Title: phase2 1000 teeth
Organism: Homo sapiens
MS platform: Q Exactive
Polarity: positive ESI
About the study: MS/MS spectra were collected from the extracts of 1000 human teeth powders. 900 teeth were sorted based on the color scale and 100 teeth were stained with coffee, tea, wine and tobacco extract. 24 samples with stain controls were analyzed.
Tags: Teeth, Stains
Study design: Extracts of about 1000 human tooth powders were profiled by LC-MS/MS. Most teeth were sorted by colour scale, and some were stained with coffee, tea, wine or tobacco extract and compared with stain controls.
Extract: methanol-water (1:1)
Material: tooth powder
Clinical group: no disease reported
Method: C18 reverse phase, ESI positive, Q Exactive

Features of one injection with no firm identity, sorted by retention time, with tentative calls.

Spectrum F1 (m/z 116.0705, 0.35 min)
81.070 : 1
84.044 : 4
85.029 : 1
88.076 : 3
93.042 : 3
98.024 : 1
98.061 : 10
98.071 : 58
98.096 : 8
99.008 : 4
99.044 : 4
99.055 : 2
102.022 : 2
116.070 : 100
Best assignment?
The ion is C5H10NO2+.

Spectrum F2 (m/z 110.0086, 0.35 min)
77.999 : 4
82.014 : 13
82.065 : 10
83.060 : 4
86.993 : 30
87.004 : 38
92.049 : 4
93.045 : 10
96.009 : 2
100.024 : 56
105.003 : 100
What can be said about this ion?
Likely magnesium adduct ion: MgC3H4NO2+.

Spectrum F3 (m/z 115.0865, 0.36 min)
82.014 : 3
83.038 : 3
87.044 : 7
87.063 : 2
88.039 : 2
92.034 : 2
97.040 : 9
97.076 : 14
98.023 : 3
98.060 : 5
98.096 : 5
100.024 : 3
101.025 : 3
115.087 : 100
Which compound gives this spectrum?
Likely formula C5H10N2O ([M+H]+, ion C5H11N2O+).

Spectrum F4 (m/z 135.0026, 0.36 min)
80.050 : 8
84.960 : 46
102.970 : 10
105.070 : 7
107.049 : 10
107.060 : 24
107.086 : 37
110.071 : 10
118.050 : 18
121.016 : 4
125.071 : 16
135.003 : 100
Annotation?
No confident match or formula.

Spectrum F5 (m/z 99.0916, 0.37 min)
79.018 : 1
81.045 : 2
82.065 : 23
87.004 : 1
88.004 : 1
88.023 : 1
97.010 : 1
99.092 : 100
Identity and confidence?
Likely formula C5H10N2 ([M+H]+, ion C5H11N2+).
Peak assignments: 82.065: C5H8N+ (NH3 lost); 99.092: C5H11N2+ precursor
Structure candidates for C5H10N2 [M+H]+, most likely first: 5-aminopentanenitrile, N#CCCCCN (0.08); 3-methylbut-2-enimidamide, CC(C)=CC(=N)N (0.04); other (0.88)

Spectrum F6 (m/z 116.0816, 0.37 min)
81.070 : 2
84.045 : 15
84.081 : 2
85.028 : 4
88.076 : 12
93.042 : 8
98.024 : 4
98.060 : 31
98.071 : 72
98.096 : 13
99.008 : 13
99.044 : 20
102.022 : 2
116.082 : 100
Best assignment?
Likely formula C4H9N3O ([M+H]+, ion C4H10N3O+).

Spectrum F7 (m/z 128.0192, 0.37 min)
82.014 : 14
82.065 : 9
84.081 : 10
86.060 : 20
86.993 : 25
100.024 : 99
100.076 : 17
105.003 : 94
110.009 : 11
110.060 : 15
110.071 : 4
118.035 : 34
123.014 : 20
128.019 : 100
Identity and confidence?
Likely magnesium adduct ion: MgC3H6NO3+.

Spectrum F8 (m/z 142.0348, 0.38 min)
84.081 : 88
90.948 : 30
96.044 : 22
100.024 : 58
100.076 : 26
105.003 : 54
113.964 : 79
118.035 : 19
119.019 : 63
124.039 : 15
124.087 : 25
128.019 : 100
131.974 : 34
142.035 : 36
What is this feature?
Likely magnesium adduct ion: MgC4H8NO3+.
